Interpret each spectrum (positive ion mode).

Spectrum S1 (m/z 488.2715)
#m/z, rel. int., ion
244.093, 999, C9H14N3O5+
133.061, 728, C4H9N2O3+
86.096, 611, C5H12N+
227.066, 280, C9H11N2O5+
88.039, 153, C3H6NO2+
226.082, 141, C9H12N3O4+
245.186, 111, C12H25N2O3+
216.098, 104, C8H14N3O4+
70.065, 82, C4H8N+
129.066, 74, C5H9N2O2+
132.102, 72, C6H14NO2+
209.055, 69, C9H9N2O4+
312.155, 47, C14H22N3O5+
197.128, 47, C10H17N2O2+
Call: [M+H]+ of C21H37N5O8; a weak lead is Asp-Leu-Leu-Gln, CC(C)CC(NC(=O)C(N)CC(=O)O)C(=O)NC(CC(C)C)C(=O)NC(CCC(N)=O)C(=O)O or something close to it. (p = 0.51). Elutes at 3.1 min.

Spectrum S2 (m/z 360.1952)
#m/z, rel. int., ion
247.111, 999, C10H19N2O3S+
70.065, 745, C4H8N+
86.096, 183, C5H12N+
183.149, 145, C10H19N2O+
211.144, 53, C11H19N2O2+
248.114, 46, 
150.058, 36, 
72.081, 33, 
201.123, 21, 
126.055, 18, 
98.060, 17, 
243.134, 12, 
104.053, 11, 
Call: [M+H]+ of C16H29N3O4S; a weak lead is Ile-Pro-Met, CCC(C)C(N)C(=O)N1CCCC1C(=O)NC(CCSC)C(=O)O or something close to it. (p = 0.50). Elutes at 3.0 min.

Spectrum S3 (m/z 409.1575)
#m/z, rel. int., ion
104.053, 999, C4H10NS+
149.074, 356, C5H13N2OS+
136.076, 238, C8H10NO+
260.106, 238, C10H18N3O3S+
56.050, 156, C3H6N+
120.081, 151, C8H10N+
261.090, 119, C10H17N2O4S+
243.080, 116, C10H15N2O3S+
166.086, 115, C9H12NO2+
265.118, 82, C13H17N2O4+
86.096, 75, C5H12N+
217.081, 67, C8H13N2O5+
181.061, 64, C8H9N2O3+
70.065, 61, C4H8N+
Call: [M+H]+ of C15H28N4O5S2; a weak lead is Met-Gln-Met, CSCCC(N)C(=O)NC(CCC(N)=O)C(=O)NC(CCSC)C(=O)O or something close to it. (p = 0.52). Elutes at 2.7 min.
Possible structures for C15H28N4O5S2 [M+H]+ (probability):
  Met-Gln-Met, CSCCC(N)C(=O)NC(CCC(N)=O)C(=O)NC(CCSC)C(=O)O 0.52
  none of these 0.48

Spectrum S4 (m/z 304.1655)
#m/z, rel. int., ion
159.092, 999, C10H11N2+
144.081, 425, C10H10N+
287.139, 329, C16H19N2O3+ (NH3 lost)
170.060, 222, C11H8NO+
132.081, 203, C9H10N+
130.065, 168, C9H8N+
72.081, 117, C4H10N+
116.071, 83, C5H10NO2+
259.144, 66, C15H19N2O2+ (CH3NO lost)
160.095, 44, 
241.134, 22, 
288.142, 22, 
98.060, 22, 
145.084, 20, 
Call: Likely tryptophylvaline, CC(C)C(NC(=O)C(N)Cc1c[nH]c2ccccc12)C(=O)O or a close isomer (C16H21N3O3, [M+H]+). (p = 0.75). Elutes at 3.0 min.
Possible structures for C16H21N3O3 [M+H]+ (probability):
  tryptophylvaline, CC(C)C(NC(=O)C(N)Cc1c[nH]c2ccccc12)C(=O)O 0.75
  none of these 0.25

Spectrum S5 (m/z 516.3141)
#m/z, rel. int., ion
403.230, 999, C16H31N6O6+
516.313, 889, C22H42N7O7+ (precursor)
70.065, 711, C4H8N+
86.096, 691, C5H12N+
225.171, 534, C11H21N4O+
386.202, 408, C16H28N5O6+
385.219, 352, C16H29N6O5+
499.287, 281, C22H39N6O7+ (NH3 lost)
112.087, 221, C5H10N3+
185.165, 208, C10H21N2O+
72.081, 200, C4H10N+
157.109, 174, C6H13N4O+
270.192, 172, C12H24N5O2+
183.149, 169, C10H19N2O+
Call: Likely formula C22H41N7O7 ([M+H]+, ion C22H42N7O7+). (p = 0.90). Elutes at 3.0 min.

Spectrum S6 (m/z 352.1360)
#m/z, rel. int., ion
175.090, 999, C7H15N2OS+
104.053, 960, C4H10NS+
150.058, 612, C5H12NO2S+
130.068, 509, C6H12NS+
221.095, 333, C8H17N2O3S+
56.050, 249, C3H6N+
203.085, 228, C8H15N2O2S+
166.086, 130, C9H12NO2+
120.081, 128, C8H10N+
158.063, 113, C7H12NOS+
141.066, 109, C6H9N2O2+
133.032, 81, C5H9O2S+
159.077, 70, C6H11N2O3+
61.011, 66, C2H5S+
Call: [M+H]+ of C13H25N3O4S2; a weak lead is Met-Ala-Met, CSCCC(N)C(=O)NC(C)C(=O)NC(CCSC)C(=O)O or something close to it. Class: Carboxylic acids and derivatives. (p = 0.50). Elutes at 2.8 min.
Possible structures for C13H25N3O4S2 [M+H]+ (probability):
  Met-Ala-Met, CSCCC(N)C(=O)NC(C)C(=O)NC(CCSC)C(=O)O 0.40
  none of these 0.60

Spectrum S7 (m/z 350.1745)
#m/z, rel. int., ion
173.128, 999, C8H17N2O2+
86.096, 869, C5H12N+
150.058, 335, C5H12NO2S+
237.090, 259, C8H17N2O4S+
201.123, 89, C9H17N2O3+
60.045, 65, C2H6NO+
104.053, 64, C4H10NS+
133.032, 52, C5H9O2S+
191.085, 48, C7H15N2O2S+
128.107, 40, C7H14NO+
87.055, 35, 
143.082, 30, 
174.132, 28, 
69.070, 26, 
Call: [M+H]+ of C14H27N3O5S; a weak lead is Ile-Ser-Met, CCC(C)C(N)C(=O)NC(CO)C(=O)NC(CCSC)C(=O)O or something close to it. (p = 0.53). Elutes at 2.8 min.
Possible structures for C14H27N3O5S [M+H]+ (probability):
  Ile-Ser-Met, CCC(C)C(N)C(=O)NC(CO)C(=O)NC(CCSC)C(=O)O 0.53
  none of these 0.47

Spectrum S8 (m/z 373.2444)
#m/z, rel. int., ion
86.096, 999, C5H12N+
196.144, 905, C10H18N3O+
197.129, 777, C10H17N2O2+
132.102, 719, C6H14NO2+
214.155, 515, C10H20N3O2+
224.139, 284, C11H18N3O2+
129.066, 276, C5H9N2O2+
70.065, 137, C4H8N+
355.234, 119, C17H31N4O4+ (H2O lost)
84.045, 105, C4H6NO+
129.102, 101, C6H13N2O+
169.134, 86, C9H17N2O+
101.071, 77, C4H9N2O+
242.150, 70, C11H20N3O3+
Call: [M+H]+ of C17H32N4O5; a weak lead is Gln-Leu-Ile, CCC(C)C(NC(=O)C(CC(C)C)NC(=O)C(N)CCC(N)=O)C(=O)O or something close to it. (p = 0.52). Elutes at 3.1 min.
Possible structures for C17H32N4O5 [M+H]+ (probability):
  Gln-Ile-Leu, CCC(C)C(NC(=O)C(N)CCC(N)=O)C(=O)NC(CC(C)C)C(=O)O 0.08
  Gln-Leu-Ile, CCC(C)C(NC(=O)C(CC(C)C)NC(=O)C(N)CCC(N)=O)C(=O)O 0.05
  Gln-Leu-Leu, CC(C)CC(NC(=O)C(CC(C)C)NC(=O)C(N)CCC(N)=O)C(=O)O 0.05
  none of these 0.82

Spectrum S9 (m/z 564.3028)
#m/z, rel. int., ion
261.123, 999, C14H17N2O3+
72.081, 997, C4H10N+
197.128, 961, C10H17N2O2+
70.065, 951, C4H8N+
233.128, 687, C13H17N2O2+
169.134, 535, C9H17N2O+
136.076, 495, C8H10NO+
360.192, 283, C19H26N3O4+
296.197, 257, C15H26N3O3+
104.053, 177, 
233.096, 169, C17H13O+
86.096, 159, C5H12N+
171.149, 149, C9H19N2O+
205.118, 124, C8H17N2O4+
Call: Likely formula C27H41N5O8 ([M+H]+, ion C27H42N5O8+). (p = 0.73). Elutes at 2.9 min.

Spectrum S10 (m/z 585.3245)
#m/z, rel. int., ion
244.129, 999, C10H18N3O4+
70.065, 839, C4H8N+
86.096, 653, C5H12N+
110.071, 484, C5H8N3+
147.076, 353, C5H11N2O3+
244.166, 295, C11H22N3O3+
211.144, 260, C11H19N2O2+
215.139, 244, C10H19N2O3+
183.149, 238, C10H19N2O+
72.081, 226, C4H10N+
262.103, 197, C9H16N3O6+
245.076, 156, C9H13N2O6+
269.161, 154, C12H21N4O3+
244.093, 152, C9H14N3O5+
Call: Best ion formula, uncertain: C26H45N6O9+. (p = 0.55). Elutes at 2.8 min.

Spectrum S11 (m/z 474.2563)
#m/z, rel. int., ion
86.096, 999, C5H12N+
143.118, 344, C7H15N2O+
228.134, 329, C10H18N3O3+
136.076, 293, C8H10NO+
200.139, 211, C9H18N3O2+
171.113, 175, C8H15N2O2+
183.113, 142, C9H15N2O2+
72.081, 132, C4H10N+
201.123, 131, C9H17N2O3+
229.118, 109, C10H17N2O4+
132.102, 106, C6H14NO2+
313.223, 91, C15H29N4O3+
182.129, 82, C9H16N3O+
247.128, 75, C10H19N2O5+
Call: Likely formula C20H35N5O8 ([M+H]+, ion C20H36N5O8+). (p = 0.89). Elutes at 2.8 min.

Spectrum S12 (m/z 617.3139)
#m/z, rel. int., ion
171.149, 999, C9H19N2O+
72.081, 845, C4H10N+
199.144, 330, C10H19N2O2+
86.096, 294, C5H12N+
288.082, 272, C10H14N3O7+
247.129, 272, C10H19N2O5+
173.056, 182, C6H9N2O4+
201.123, 110, C9H17N2O3+
132.102, 106, C6H14NO2+
70.065, 102, C4H8N+
387.151, 94, C15H23N4O8+
231.061, 87, C8H11N2O6+
229.118, 79, C10H17N2O4+
272.124, 76, C11H18N3O5+
Call: Likely formula C26H44N6O11 ([M+H]+, ion C26H45N6O11+). (p = 0.79). Elutes at 3.0 min.
Possible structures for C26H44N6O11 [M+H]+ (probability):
  CCC(C)C(NC(=O)CNC(=O)C(CC(=O)O)NC(=O)C(CC(=O)O)NC(=O)C(NC(=O)C(N)C(C)C)C(C)C)C(=O)O (in silico) 0.11
  CC(NC(=O)C(NC(=O)C(N)C(C)C)C(C)C)C(=O)NC(CC(=O)O)C(=O)NC(CC(=O)O)C(=O)NC(C(=O)O)C(C)C (in silico) 0.07
  none of these 0.82

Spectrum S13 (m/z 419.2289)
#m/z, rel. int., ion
86.096, 999, C5H12N+
141.102, 680, C7H13N2O+
185.165, 393, C10H21N2O+
159.092, 360, C10H11N2+
72.081, 349, C4H10N+
70.065, 216, C4H8N+
289.118, 155, C15H17N2O4+
272.179, 142, 
205.097, 123, C11H13N2O2+
187.087, 98, C11H11N2O+
132.081, 96, C9H10N+
188.071, 80, C11H10NO2+
130.065, 72, C9H8N+
159.077, 72, C6H11N2O3+
Call: [M+H]+ of C21H30N4O5; a weak lead is CC(C)CC(N)C(=O)NC(Cc1c[nH]c2ccccc12)C(=O)NC(C(=O)O)C(C)O or something close to it. (p = 0.51). Elutes at 3.1 min.
Possible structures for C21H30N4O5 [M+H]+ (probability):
  CCC(C)C(N)C(=O)NC(Cc1c[nH]c2ccccc12)C(=O)NC(C(=O)O)C(C)O 0.06
  CC(C)CC(N)C(=O)NC(Cc1c[nH]c2ccccc12)C(=O)NC(C(=O)O)C(C)O 0.05
  none of these 0.89

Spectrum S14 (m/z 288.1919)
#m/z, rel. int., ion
86.096, 999, C5H12N+
143.118, 269, C7H15N2O+
70.065, 105, C4H8N+
175.108, 96, C7H15N2O3+
171.113, 84, C8H15N2O2+
72.081, 79, C4H10N+
118.086, 69, C5H12NO2+
175.120, 69, 
129.102, 61, C6H13N2O+
271.177, 47, 
69.070, 40, 
229.154, 36, 
87.100, 29, 
60.056, 28, 
Call: [M+H]+ of C13H25N3O4; a weak lead is Ile-Gly-Val, CCC(C)C(N)C(=O)NCC(=O)NC(C(=O)O)C(C)C or something close to it. (p = 0.55). Elutes at 2.8 min.
Possible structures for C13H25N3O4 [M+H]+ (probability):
  Ile-Gly-Val, CCC(C)C(N)C(=O)NCC(=O)NC(C(=O)O)C(C)C 0.55
  Leu-Gly-Val, CC(C)CC(N)C(=O)NCC(=O)NC(C(=O)O)C(C)C 0.06
  none of these 0.39

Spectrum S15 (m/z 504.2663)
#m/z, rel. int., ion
86.096, 999, C5H12N+
159.113, 989, C7H15N2O2+
187.108, 655, C8H15N2O3+
84.081, 586, C5H10N+
132.102, 339, C6H14NO2+
187.071, 324, C7H11N2O4+
243.134, 228, C11H19N2O4+
244.129, 208, C10H18N3O4+
159.077, 199, C6H11N2O3+
215.139, 182, C10H19N2O3+
247.129, 179, C10H19N2O5+
72.081, 174, C4H10N+
120.081, 150, C8H10N+
129.102, 148, C6H13N2O+
Call: Best ion formula, uncertain: C21H38N5O9+. (p = 0.80). Elutes at 3.0 min.
Possible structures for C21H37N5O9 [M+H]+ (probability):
  CC(C)CC(NC(=O)C(CCC(=O)O)NC(=O)C(CC(=O)O)NC(=O)C(N)CCCCN)C(=O)O 0.14
  none of these 0.86

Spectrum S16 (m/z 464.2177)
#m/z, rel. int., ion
86.096, 999, C5H12N+
202.082, 265, C7H12N3O4+
174.087, 220, C6H12N3O3+
184.072, 187, C7H10N3O3+
297.155, 143, C13H21N4O4+
173.128, 139, C8H17N2O2+
150.058, 109, C5H12NO2S+
157.061, 88, C6H9N2O3+
238.119, 82, C11H16N3O3+
315.166, 74, C13H23N4O5+
298.138, 62, C17H20N3S+
263.141, 60, 
87.055, 58, C3H7N2O+
280.127, 56, 
Call: Likely formula C18H33N5O7S ([M+H]+, ion C18H34N5O7S+). (p = 0.84). Elutes at 2.9 min.
Possible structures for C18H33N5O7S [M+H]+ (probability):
  CCC(C)C(NC(=O)C(CO)NC(=O)C(N)CC(N)=O)C(=O)NC(CCSC)C(=O)O (in silico) 0.10
  CSCCC(NC(=O)C(CC(C)C)NC(=O)C(CO)NC(=O)C(N)CC(N)=O)C(=O)O (in silico) 0.06
  none of these 0.84

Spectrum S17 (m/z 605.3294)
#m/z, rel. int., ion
70.065, 999, C4H8N+
211.144, 722, C11H19N2O2+
72.081, 643, C4H10N+
197.128, 473, C10H17N2O2+
183.149, 399, C10H19N2O+
86.096, 363, C5H12N+
169.133, 344, C9H17N2O+
296.124, 330, C13H18N3O5+
136.076, 295, C8H10NO+
143.118, 262, C7H15N2O+
171.113, 258, C8H15N2O2+
133.061, 207, C4H9N2O3+
310.212, 189, C16H28N3O3+
244.165, 184, C11H22N3O3+
Call: Likely formula C29H44N6O8 ([M+H]+, ion C29H45N6O8+). (p = 0.77). Elutes at 3.0 min.
Possible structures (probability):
  CCC(C)C(NC(=O)C1CCCN1C(=O)C(N)C(C)C)C(=O)NC(CC(N)=O)C(=O)NC(Cc1ccc(O)cc1)C(=O)O as [M+H]+ (in silico) 0.11
  CC(C)CC1NC(=O)C(C(C)C)NC(=O)C2CCCN2C(=O)C(CC(=O)O)NC(=O)C(Cc2ccc(O)cc2)NC1=O as [M+NH4]+ 0.04
  none of these 0.85

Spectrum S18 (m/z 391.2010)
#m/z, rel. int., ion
196.144, 999, C10H18N3O+
150.058, 789, C5H12NO2S+
197.128, 769, C10H17N2O2+
214.155, 513, C10H20N3O2+
104.053, 297, C4H10NS+
86.096, 272, C5H12N+
129.066, 254, C5H9N2O2+
224.139, 232, C11H18N3O2+
133.032, 205, C5H9O2S+
83.060, 94, C4H7N2+
373.191, 94, C16H29N4O4S+ (H2O lost)
84.044, 92, C4H6NO+
169.133, 88, C9H17N2O+
101.071, 75, C4H9N2O+
Call: [M+H]+ of C16H30N4O5S; a weak lead is Gln-Leu-Met, CSCCC(NC(=O)C(CC(C)C)NC(=O)C(N)CCC(N)=O)C(=O)O or something close to it. Class: Polypeptides. (p = 0.52). Elutes at 2.8 min.
Possible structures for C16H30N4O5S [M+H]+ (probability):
  Gln-Leu-Met, CSCCC(NC(=O)C(CC(C)C)NC(=O)C(N)CCC(N)=O)C(=O)O 0.18
  Gln-Ile-Met, CCC(C)C(NC(=O)C(N)CCC(N)=O)C(=O)NC(CCSC)C(=O)O 0.14
  none of these 0.68

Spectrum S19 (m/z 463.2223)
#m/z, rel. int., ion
104.053, 999, C4H10NS+
157.134, 766, C8H17N2O+
86.096, 578, C5H12N+
148.060, 376, C5H10NO4+
185.128, 347, C9H17N2O2+
279.101, 324, C10H19N2O5S+
72.081, 155, C4H10N+
70.065, 147, C4H8N+
56.050, 129, C3H6N+
129.102, 57, C6H13N2O+
231.097, 57, C9H15N2O5+
217.137, 57, C10H21N2OS+
261.090, 50, C10H17N2O4S+
84.044, 45, C4H6NO+
Call: Likely formula C19H34N4O7S ([M+H]+, ion C19H35N4O7S+). (p = 0.78). Elutes at 2.8 min.

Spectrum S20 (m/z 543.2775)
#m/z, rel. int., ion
84.081, 999, C5H10N+
129.102, 709, C6H13N2O+
86.096, 193, C5H12N+
70.065, 143, C4H8N+
101.107, 95, C5H13N2+
197.165, 93, C11H21N2O+
243.133, 76, C11H19N2O4+
242.186, 61, C12H24N3O2+
215.139, 59, C10H19N2O3+
199.108, 57, C9H15N2O3+
224.176, 56, C12H22N3O+
284.088, 50, C11H14N3O6+
72.081, 50, C4H10N+
353.218, 44, 
Call: Best ion formula, uncertain: C23H39N6O9+. (p = 0.54). Elutes at 2.7 min.

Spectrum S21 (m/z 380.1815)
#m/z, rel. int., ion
72.081, 999, C4H10N+
120.081, 524, C8H10N+
166.086, 356, C9H12NO2+
187.107, 332, C8H15N2O3+
169.097, 232, C8H13N2O2+
281.113, 192, C13H17N2O5+ (C5H9NO lost)
215.103, 177, C9H15N2O4+
104.053, 126, 
86.096, 107, C5H12N+
235.109, 100, 
246.076, 81, C13H12NO4+
187.090, 59, 
55.055, 56, C4H7+
263.103, 52, C13H15N2O4+
Call: [M+H]+ of C18H25N3O6; a weak lead is Val-Asp-Phe, CC(C)C(N)C(=O)NC(CC(=O)O)C(=O)NC(Cc1ccccc1)C(=O)O or something close to it. Class: Polypeptides. (p = 0.56). Elutes at 3.1 min.
Possible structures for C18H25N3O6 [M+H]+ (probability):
  Val-Asp-Phe, CC(C)C(N)C(=O)NC(CC(=O)O)C(=O)NC(Cc1ccccc1)C(=O)O 0.56
  none of these 0.44

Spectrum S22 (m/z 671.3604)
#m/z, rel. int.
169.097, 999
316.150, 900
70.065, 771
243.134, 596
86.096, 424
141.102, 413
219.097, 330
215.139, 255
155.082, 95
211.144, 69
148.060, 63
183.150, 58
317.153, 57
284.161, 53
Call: By mass alone: 169.097 C8H13N2O2+, 155.082 C7H11N2O2+, 148.060 C5H10NO4+, 141.102 C7H13N2O+, 86.096 C5H12N+, 70.065 C4H8N+. Commonly read as 86.096 (leucine or isoleucine immonium), 70.065 (proline immonium), though other structures fit. Candidate ion formulas, none certain: C30H51N6O11+, score 0.08. Elutes at 3.1 min.

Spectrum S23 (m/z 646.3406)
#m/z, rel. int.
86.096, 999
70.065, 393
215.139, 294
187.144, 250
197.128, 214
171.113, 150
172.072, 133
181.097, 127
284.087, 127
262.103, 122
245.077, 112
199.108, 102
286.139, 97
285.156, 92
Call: By mass alone: 172.072 C6H10N3O3+, 171.113 C8H15N2O2+, 86.096 C5H12N+, 70.065 C4H8N+. Commonly read as 86.096 (leucine or isoleucine immonium), 70.065 (proline immonium), though other structures fit. Candidate ion formulas, none certain: C27H48N7O11+, score 0.18. Elutes at 2.8 min.

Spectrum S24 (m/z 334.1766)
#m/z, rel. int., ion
70.065, 999, C4H8N+
263.139, 760, C14H19N2O3+ (C3H5NO lost)
141.102, 524, C7H13N2O+
157.134, 189, C8H17N2O+
169.097, 182, C8H13N2O2+
86.096, 157, C5H12N+
264.142, 58, 
120.081, 58, C8H10N+
166.086, 45, C9H12NO2+
84.081, 43, C5H10N+
150.058, 41, 
221.092, 28, 
185.129, 23, 
71.068, 20, 
Call: Likely Ala-Pro-Phe, CC(N)C(=O)N1CCCC1C(=O)NC(Cc1ccccc1)C(=O)O or a close isomer (C17H23N3O4, [M+H]+). (p = 0.74). Elutes at 3.0 min.
Possible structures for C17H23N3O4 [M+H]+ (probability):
  Ala-Pro-Phe, CC(N)C(=O)N1CCCC1C(=O)NC(Cc1ccccc1)C(=O)O 0.74
  none of these 0.26

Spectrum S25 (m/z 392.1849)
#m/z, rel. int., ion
86.096, 999, C5H12N+
215.139, 410, C10H19N2O3+
261.090, 216, C10H17N2O4S+
150.058, 154, C5H12NO2S+
243.134, 84, C11H19N2O4+
102.055, 79, C4H8NO2+
213.087, 72, C9H13N2O4+
167.082, 67, C8H11N2O2+
197.128, 49, C10H17N2O2+
70.065, 45, C4H8N+
215.084, 38, 
104.053, 37, 
243.080, 31, 
84.045, 26, 
Call: [M+H]+ of C16H29N3O6S; a weak lead is Ile-Met-Glu, CCC(C)C(N)C(=O)NC(CCSC)C(=O)NC(CCC(=O)O)C(=O)O or something close to it. (p = 0.51). Elutes at 2.9 min.

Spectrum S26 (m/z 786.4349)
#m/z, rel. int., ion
187.108, 999, C8H15N2O3+
86.096, 902, C5H12N+
329.182, 460, C14H25N4O5+
311.171, 367, 
171.113, 269, C8H15N2O2+
327.166, 261, C14H23N4O5+
469.241, 214, C20H33N6O7+
70.065, 211, C4H8N+
254.150, 206, C12H20N3O3+
159.077, 183, C6H11N2O3+
227.139, 152, C11H19N2O3+
451.229, 143, 
143.118, 128, C7H15N2O+
288.155, 112, C12H22N3O5+
Call: Best ion formula, uncertain: C34H60N9O12+. (p = 0.59). Elutes at 3.1 min.

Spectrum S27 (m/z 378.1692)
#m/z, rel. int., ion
104.053, 999, C4H10NS+
201.069, 369, C8H13N2O2S+
56.050, 295, C3H6N+
247.129, 293, C10H19N2O5+
174.058, 280, C7H12NO2S+
219.080, 253, C8H15N2O3S+
132.102, 205, C6H14NO2+
247.075, 204, C9H15N2O4S+
86.096, 199, C5H12N+
201.123, 185, C9H17N2O3+
61.011, 95, C2H5S+
229.119, 91, C10H17N2O4+
212.092, 77, C10H14NO4+
126.055, 64, C6H8NO2+
Call: [M+H]+ of C15H27N3O6S; a weak lead is Met-Asp-Leu, CSCCC(N)C(=O)NC(CC(=O)O)C(=O)NC(CC(C)C)C(=O)O or something close to it. (p = 0.52). Elutes at 3.1 min.
Possible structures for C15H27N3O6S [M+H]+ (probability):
  Met-Asp-Leu, CSCCC(N)C(=O)NC(CC(=O)O)C(=O)NC(CC(C)C)C(=O)O 0.40
  Met-Asp-Ile, CCC(C)C(NC(=O)C(CC(=O)O)NC(=O)C(N)CCSC)C(=O)O 0.05
  none of these 0.55

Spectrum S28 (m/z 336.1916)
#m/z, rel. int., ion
120.081, 999, C8H10N+
86.096, 642, C5H12N+
233.165, 273, C14H21N2O+
70.065, 159, C4H8N+
189.123, 84, C8H17N2O3+
264.142, 82, 
223.108, 48, C11H15N2O3+
141.102, 47, C7H13N2O+
121.084, 42, 
71.069, 40, 
157.134, 34, 
142.106, 31, 
265.145, 21, 
87.100, 20, 
Call: [M+H]+ of C17H25N3O4; a weak lead is Phe-Leu-Gly, CC(C)CC(NC(=O)C(N)Cc1ccccc1)C(=O)NCC(=O)O or something close to it. (p = 0.52). Elutes at 3.0 min.

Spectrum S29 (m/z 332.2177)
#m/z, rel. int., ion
86.096, 999, C5H12N+
187.144, 579, C9H19N2O2+
173.129, 546, C8H17N2O2+
219.134, 466, C9H19N2O4+
142.123, 279, C8H16NO+
74.060, 273, C3H8NO+
72.081, 259, C4H10N+
215.139, 185, C10H19N2O3+
84.081, 173, C5H10N+
70.065, 168, C4H8N+
152.107, 120, C9H14NO+
201.123, 100, C9H17N2O3+
125.107, 99, C7H13N2+
169.133, 94, C9H17N2O+
Call: [M+H]+ of C15H29N3O5; a weak lead is Ile-Thr-Val, CCC(C)C(N)C(=O)NC(C(=O)NC(C(=O)O)C(C)C)C(C)O or something close to it. Class: Polypeptides. (p = 0.52). Elutes at 3.0 min.
Possible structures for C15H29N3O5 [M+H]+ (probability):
  Ile-Thr-Val, CCC(C)C(N)C(=O)NC(C(=O)NC(C(=O)O)C(C)C)C(C)O 0.41
  Leu-Thr-Val, CC(C)CC(N)C(=O)NC(C(=O)NC(C(=O)O)C(C)C)C(C)O 0.07
  none of these 0.52

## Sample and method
Species named by the depositors: Mammalia
Mass spectrometer: Q Exactive
Study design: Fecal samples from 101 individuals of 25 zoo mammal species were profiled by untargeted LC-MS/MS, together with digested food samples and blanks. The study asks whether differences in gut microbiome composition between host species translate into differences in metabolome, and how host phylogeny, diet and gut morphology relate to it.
This injection: method: LC-MS/MS, Q Exactive, DDA; extract: 50% methanol; material: in vitro digested food
Title: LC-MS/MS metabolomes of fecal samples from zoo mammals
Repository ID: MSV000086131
